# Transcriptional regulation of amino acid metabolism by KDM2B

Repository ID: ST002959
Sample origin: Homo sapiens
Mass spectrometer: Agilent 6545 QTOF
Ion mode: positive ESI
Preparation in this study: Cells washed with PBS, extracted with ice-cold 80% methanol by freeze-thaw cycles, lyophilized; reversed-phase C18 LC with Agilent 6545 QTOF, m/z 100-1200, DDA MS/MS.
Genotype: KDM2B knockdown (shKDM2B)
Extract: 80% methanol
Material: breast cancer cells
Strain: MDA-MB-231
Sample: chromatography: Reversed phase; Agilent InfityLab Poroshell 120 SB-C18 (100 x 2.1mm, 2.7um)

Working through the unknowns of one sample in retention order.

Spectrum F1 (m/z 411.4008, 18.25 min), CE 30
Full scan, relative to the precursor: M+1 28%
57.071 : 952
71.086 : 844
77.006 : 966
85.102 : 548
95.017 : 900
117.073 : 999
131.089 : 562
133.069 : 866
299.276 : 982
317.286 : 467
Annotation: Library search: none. Formula: undetermined. Small ions: 85.102 C6H13+, 71.086 C5H11+.

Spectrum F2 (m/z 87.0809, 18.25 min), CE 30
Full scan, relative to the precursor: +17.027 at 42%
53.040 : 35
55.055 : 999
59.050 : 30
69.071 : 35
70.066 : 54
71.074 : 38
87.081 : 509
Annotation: Ion C5H11O+, likely [M+H]+ of C5H10O; structure open. (p = 0.85).
Annotated peaks: 55.055 C4H7+; 87.081 C5H11O+ (precursor)
Candidates for C5H10O [M+H]+, with the chance of each: 2-Pentanone, CCCC(C)=O (0.15); 2-methylbutanal, CCC(C)C=O (0.05); Isovaleraldehyde, CC(C)CC=O (0.04); Methyl isopropyl ketone, CC(=O)C(C)C (0.04); other (0.72)

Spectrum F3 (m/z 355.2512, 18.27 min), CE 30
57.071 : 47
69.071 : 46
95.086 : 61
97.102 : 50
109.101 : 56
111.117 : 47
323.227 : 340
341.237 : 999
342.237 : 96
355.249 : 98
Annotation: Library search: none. Formula: undetermined. Losses from the precursor: CH4O to 323.227. Small ions: 109.101 C8H13+, 95.086 C7H11+.

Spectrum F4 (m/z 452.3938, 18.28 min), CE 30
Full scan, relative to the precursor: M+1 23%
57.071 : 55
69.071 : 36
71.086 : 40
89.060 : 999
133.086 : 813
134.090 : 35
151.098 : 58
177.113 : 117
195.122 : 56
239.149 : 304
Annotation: Likely CCCCCCCCCCCCCCOCCOCCOCCOCCOCCO or a close isomer (C24H50O6, [M+NH4]+). (p = 0.73).
Annotated peaks: 57.071 C4H9+; 71.086 C5H11+; 151.098 C6H15O4+
Candidates for C24H50O6 [M+NH4]+, with the chance of each: CCCCCCCCCCCCCCOCCOCCOCCOCCOCCO (0.73); other (0.27)

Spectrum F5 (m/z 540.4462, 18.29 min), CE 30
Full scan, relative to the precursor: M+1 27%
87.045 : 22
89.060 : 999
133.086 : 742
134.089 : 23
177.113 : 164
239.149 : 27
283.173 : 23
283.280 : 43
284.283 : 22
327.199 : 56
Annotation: Tentatively CCCCCCCCCCCCCCOCCOCCOCCOCCOCCOCCOCCO or a related isomer (C28H58O8, [M+NH4]+). (p = 0.59).
Candidates for C28H58O8 [M+NH4]+, with the chance of each: CCCCCCCCCCCCCCOCCOCCOCCOCCOCCOCCOCCO (0.59); other (0.41)

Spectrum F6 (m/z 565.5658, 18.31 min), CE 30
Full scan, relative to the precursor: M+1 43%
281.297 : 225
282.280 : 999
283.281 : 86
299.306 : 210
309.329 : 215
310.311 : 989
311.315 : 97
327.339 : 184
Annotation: Likely N-[2-(hexadecanoylamino)ethyl]octadecanamide, CCCCCCCCCCCCCCCCCC(=O)NCCNC(=O)CCCCCCCCCCCCCCC or a close isomer (C36H72N2O2, [M+H]+). (p = 0.73).
Annotated peaks: 282.280 C18H36NO+; 310.311 C20H40NO+; 327.339 C20H43N2O+
Candidates for C36H72N2O2 [M+H]+, with the chance of each: N-[2-(hexadecanoylamino)ethyl]octadecanamide, CCCCCCCCCCCCCCCCCC(=O)NCCNC(=O)CCCCCCCCCCCCCCC (0.73); other (0.27)

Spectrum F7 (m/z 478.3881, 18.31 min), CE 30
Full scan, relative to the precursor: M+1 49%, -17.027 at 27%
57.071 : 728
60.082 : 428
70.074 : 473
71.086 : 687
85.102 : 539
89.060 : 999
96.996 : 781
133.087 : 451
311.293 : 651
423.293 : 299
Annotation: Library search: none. Formula: undetermined. Small ions: 133.087 C6H13O3+, 89.060 C4H9O2+, 85.102 C6H13+, 71.086 C5H11+.

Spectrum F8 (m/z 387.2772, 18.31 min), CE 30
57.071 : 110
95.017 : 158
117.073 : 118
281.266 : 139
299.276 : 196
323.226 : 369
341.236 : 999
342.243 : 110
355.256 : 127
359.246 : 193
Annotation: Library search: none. Formula: undetermined.
